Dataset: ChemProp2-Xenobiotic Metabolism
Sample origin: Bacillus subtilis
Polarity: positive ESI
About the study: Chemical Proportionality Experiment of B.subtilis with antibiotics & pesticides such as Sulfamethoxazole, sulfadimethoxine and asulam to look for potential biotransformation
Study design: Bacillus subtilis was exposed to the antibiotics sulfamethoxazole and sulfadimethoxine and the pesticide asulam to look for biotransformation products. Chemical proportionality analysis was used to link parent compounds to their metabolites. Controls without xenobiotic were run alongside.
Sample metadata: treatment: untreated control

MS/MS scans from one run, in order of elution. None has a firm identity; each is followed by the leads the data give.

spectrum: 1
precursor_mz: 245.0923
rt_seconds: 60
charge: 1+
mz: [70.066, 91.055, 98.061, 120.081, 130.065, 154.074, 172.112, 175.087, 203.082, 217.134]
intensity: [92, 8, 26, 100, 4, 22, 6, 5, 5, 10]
ann: ["C4H8N+", "C7H7+", "C5H8NO+", "C8H10N+", null, "C7H10N2O2+•", null, "C10H11N2O+ (loss of C3H2O2)", "C11H11N2O2+ (loss of C2H2O)", null]
Annotation: Ion formula probably C13H13N2O3+. Possibly formed in the source.

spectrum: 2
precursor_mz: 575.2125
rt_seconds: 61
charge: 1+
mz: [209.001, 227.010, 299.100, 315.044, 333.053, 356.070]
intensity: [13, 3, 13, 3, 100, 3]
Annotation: Composition C28H32N4NaO8+; not identified further. This ion alone may not settle the call.

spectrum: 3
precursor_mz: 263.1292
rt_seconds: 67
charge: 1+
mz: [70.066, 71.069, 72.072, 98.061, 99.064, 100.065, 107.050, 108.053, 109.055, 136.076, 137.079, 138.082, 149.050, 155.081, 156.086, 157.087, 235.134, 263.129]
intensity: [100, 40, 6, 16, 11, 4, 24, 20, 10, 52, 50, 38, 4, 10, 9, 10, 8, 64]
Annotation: Low-mass fragments fit 157.087 C8H13O3+, 107.050 C7H7O+, 98.061 C5H8NO+.

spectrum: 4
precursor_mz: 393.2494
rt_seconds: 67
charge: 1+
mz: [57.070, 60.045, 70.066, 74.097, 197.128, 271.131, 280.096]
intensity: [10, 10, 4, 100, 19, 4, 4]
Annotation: Low-mass fragments fit 60.045 C2H6NO+, 57.070 C4H9+.

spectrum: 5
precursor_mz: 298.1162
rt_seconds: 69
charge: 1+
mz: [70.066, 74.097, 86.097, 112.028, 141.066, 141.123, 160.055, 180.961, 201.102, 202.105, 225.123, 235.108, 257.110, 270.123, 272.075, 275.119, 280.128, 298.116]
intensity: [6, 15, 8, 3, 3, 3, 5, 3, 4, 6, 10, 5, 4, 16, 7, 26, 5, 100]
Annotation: Composition C14H17N3NaO3+; not identified further. This ion alone may not settle the call.

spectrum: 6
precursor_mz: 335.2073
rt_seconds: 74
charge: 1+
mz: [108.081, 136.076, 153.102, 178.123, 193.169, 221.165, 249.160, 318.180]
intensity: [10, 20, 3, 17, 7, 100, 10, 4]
ann: ["C7H10N+", "C8H10NO+", null, "C11H16NO+", null, "C13H21N2O+", "C14H21N2O2+ (loss of C3H6N2O)", null]
Annotation: Ion formula probably C17H27N4O3+.

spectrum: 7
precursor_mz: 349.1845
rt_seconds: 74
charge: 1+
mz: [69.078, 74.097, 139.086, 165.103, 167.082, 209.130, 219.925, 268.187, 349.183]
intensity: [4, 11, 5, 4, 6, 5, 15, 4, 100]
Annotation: Low-mass fragments fit 167.082 C8H11N2O2+, 165.103 C9H13N2O+, 139.086 C7H11N2O+, 74.097 C4H12N+.

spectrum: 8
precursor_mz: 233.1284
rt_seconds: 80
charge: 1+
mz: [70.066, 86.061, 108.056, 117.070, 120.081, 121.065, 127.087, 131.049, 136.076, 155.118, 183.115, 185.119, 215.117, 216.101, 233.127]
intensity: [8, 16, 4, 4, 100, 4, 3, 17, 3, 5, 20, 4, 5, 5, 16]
ann: ["C4H8N+", "C4H8NO+", null, "C9H9+", "C8H10N+", "C8H9O+", null, "C9H7O+", null, null, null, null, null, null, "precursor"]
Annotation: C13H17N2O2+; most likely C13H16N2O2 as [M+H]+. No structure assigned. Likely class: Carboxylic acids and derivatives.
Possible structures for C13H16N2O2 [M+H]+ (probability): NC(Cc1ccccc1)C(=O)N1CCCC1=O (in silico), p=9%; 3-benzyl-1,6-dimethylpiperazine-2,5-dione, CC1C(=O)NC(Cc2ccccc2)C(=O)N1C, p=4%; not listed, p=87%

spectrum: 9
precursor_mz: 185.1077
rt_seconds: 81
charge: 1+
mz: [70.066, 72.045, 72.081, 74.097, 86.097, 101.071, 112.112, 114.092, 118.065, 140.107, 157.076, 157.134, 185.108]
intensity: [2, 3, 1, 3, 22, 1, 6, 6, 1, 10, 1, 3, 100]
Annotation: Ion formula probably C12H13N2+.

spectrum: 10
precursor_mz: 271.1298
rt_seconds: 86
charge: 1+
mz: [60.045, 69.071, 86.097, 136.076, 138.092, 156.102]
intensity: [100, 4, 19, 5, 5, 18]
ann: ["C2H6NO+", null, "C5H12N+", "C8H10NO+", "C8H12NO+", "C8H14NO2+"]
Annotation: Ion formula probably C12H19N2O5+. Likely class: Carboxylic acids and derivatives.

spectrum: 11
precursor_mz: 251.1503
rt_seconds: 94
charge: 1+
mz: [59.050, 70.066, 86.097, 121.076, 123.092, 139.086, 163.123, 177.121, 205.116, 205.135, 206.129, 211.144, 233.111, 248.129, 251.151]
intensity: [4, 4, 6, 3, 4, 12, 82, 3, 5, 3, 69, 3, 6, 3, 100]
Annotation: Formula candidates: C12H19N4O2+ 0.77. Under C12H19N4O2+: main product ions: 206.129 C11H16N3O+, 163.123 C10H15N2+, 139.086 C7H11N2O+, 123.092 C7H11N2+, 121.076 C7H9N2+, 86.097 C5H12N+, 70.066 C4H8N+, 59.050 C3H7O+. Neutral losses: CH3NO to 206.129.

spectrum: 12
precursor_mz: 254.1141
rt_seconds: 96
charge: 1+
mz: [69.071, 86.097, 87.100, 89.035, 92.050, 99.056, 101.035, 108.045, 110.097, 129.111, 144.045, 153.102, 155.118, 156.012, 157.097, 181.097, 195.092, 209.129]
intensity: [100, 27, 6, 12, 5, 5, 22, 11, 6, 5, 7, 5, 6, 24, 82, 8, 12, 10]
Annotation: Low-mass fragments fit 157.097 C7H13N2O2+, 155.118 C8H15N2O+, 110.097 C7H12N+, 108.045 C6H6NO+, 101.035 C3H5N2O2+, 86.097 C5H12N+. Often a marker: 86.097 (leucine or isoleucine immonium); isomers are possible.

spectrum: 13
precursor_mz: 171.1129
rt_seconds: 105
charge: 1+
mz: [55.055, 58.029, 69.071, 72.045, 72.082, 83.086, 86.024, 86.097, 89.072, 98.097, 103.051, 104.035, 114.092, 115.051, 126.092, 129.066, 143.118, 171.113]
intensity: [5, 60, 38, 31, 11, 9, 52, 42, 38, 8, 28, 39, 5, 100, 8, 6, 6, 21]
ann: ["C4H7+", "C2H4NO+", "C5H9+", "C3H6NO+ (loss of C5H9NO)", "C4H10N+ (loss of C4H5NO2)", "C6H11+ (loss of C2H4N2O2)", "C3H4NO2+ (loss of C5H11N)", "C5H12N+ (loss of C3H3NO2)", "C3H9N2O+ (loss of C5H6O)", "C6H12N+ (loss of C2H3NO2)", "C3H7N2O2+ (loss of C5H8)", null, "C6H12NO+ (loss of C2H3NO)", "C4H7N2O2+ (loss of C4H8)", "C7H12NO+ (loss of CH3NO)", "C5H9N2O2+ (loss of C3H6)", "C7H15N2O+ (loss of CO)", "precursor"]
Annotation: C8H15N2O2+; most likely C8H14N2O2 as [M+H]+. No structure assigned.

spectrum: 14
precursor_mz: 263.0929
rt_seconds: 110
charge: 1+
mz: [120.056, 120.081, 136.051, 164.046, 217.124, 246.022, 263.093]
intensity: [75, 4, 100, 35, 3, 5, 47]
ann: ["C6H6N3+", null, "C6H6N3O+", null, null, null, "precursor"]
Annotation: C15H11N4O+; most likely C15H10N4O as [M+H]+. No structure assigned.

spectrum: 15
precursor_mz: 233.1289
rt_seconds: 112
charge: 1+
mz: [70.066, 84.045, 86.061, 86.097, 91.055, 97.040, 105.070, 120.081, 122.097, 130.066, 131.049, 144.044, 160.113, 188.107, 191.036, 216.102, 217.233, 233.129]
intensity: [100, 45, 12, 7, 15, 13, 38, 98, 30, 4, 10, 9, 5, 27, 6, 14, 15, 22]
ann: ["C4H8N+", "C4H6NO+", "C4H8NO+", "C5H12N+", "C7H7+", "C4H5N2O+", "C8H9+", "C8H10N+", "C8H12N+", "C9H8N+", "C9H7O+", "C9H6NO+ (loss of C4H11NO)", "C11H14N+ (loss of C2H3NO2)", "C12H14NO+ (loss of CH3NO)", null, "C13H14NO2+ (loss of NH3)", null, "precursor"]
Annotation: C13H17N2O2+; most likely C13H16N2O2 as [M+H]+. No structure assigned.
